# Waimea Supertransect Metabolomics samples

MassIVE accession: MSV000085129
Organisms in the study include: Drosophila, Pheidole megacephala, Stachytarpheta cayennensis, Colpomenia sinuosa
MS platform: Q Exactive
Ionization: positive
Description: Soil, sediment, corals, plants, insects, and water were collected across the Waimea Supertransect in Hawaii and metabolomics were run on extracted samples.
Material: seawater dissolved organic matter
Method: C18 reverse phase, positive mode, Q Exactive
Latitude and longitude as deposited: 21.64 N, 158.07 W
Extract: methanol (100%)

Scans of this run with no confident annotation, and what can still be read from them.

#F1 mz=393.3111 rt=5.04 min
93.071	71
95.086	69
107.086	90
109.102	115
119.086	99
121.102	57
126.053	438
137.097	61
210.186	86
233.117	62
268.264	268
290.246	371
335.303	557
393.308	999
Low-mass fragments fit 119.086 C9H11+, 109.102 C8H13+, 107.086 C8H11+. No confident formula. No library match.

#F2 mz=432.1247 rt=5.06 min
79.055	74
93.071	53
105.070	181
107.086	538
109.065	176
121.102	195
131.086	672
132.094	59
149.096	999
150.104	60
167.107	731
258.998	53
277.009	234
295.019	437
Low-mass fragments fit 131.086 C10H11+, 121.102 C9H13+, 107.086 C8H11+. Ranked ion formulas (unconfirmed): C16H22N3O11+, score 0.45. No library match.

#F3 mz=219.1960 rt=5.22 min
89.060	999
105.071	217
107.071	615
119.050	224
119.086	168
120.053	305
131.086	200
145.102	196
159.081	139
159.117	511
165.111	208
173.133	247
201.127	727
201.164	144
C12H27O3+; most likely C12H26O3 as [M+H]+. No structure assigned.

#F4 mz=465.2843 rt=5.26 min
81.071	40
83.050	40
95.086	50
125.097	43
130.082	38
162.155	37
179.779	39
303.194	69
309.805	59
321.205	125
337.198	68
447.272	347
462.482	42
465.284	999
Ion formula probably C24H42NaO7+. This scan alone may not settle the call.

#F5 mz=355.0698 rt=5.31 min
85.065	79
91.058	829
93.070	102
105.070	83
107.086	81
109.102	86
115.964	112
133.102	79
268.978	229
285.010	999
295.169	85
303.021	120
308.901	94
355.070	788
Low-mass fragments fit 109.102 C8H13+, 105.070 C8H9+, 93.070 C7H9+. No confident formula. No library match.

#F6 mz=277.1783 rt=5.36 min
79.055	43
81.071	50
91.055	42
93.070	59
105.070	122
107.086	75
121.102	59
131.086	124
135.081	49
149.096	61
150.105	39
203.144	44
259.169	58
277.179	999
Mass differences fit H2O to 259.169. Ion formula probably C15H26NaO3+.

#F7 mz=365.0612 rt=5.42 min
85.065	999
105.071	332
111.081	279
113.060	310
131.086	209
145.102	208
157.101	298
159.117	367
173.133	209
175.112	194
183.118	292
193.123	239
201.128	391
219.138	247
Low-mass fragments fit 159.117 C12H15+, 105.071 C8H9+, 85.065 C5H9O+. No confident formula. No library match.

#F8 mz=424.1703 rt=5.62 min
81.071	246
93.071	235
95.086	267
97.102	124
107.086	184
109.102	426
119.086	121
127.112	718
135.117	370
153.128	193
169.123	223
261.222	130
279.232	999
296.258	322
Low-mass fragments fit 135.117 C10H15+, 127.112 C8H15O+, 109.102 C8H13+. No confident formula. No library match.

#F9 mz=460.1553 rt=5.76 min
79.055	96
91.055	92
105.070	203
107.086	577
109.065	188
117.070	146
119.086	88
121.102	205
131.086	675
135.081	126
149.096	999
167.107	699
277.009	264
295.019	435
Low-mass fragments fit 131.086 C10H11+, 121.102 C9H13+, 107.086 C8H11+. Ranked ion formulas (unconfirmed): C18H26N3O11+, score 0.12. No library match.

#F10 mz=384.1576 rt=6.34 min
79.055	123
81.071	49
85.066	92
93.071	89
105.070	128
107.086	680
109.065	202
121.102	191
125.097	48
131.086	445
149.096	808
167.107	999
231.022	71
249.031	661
Ion formula probably C20H27KNO4+. Another ion of the same compound would help confirm this.

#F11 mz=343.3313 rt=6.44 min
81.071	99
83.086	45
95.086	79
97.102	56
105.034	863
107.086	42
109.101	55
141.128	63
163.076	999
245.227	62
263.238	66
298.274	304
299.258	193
Mass differences fit C2H7N to 298.274. Low-mass fragments fit 97.102 C7H13+, 95.086 C7H11+, 81.071 C6H9+. Ranked ion formulas (unconfirmed): C20H43N2O2+, score 0.23. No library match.

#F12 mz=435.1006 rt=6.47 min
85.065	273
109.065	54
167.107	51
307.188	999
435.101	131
Low-mass fragments fit 109.065 C7H9O+, 85.065 C5H9O+. No confident formula. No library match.

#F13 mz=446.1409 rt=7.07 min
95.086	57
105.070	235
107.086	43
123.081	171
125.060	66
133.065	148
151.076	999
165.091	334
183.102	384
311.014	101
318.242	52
Low-mass fragments fit 125.060 C7H9O2+, 123.081 C8H11O+, 105.070 C8H9+. No confident formula. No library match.

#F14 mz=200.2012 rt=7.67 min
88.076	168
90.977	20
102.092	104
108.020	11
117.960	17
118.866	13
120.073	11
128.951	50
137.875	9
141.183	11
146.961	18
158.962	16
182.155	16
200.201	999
Low-mass fragments fit 102.092 C5H12NO+, 88.076 C4H10NO+. Ranked ion formulas (unconfirmed): C12H26NO+, score 0.36. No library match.

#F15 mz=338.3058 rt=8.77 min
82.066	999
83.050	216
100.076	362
C21H40NO2+; most likely C21H39NO2 as [M+H]+. No structure assigned.
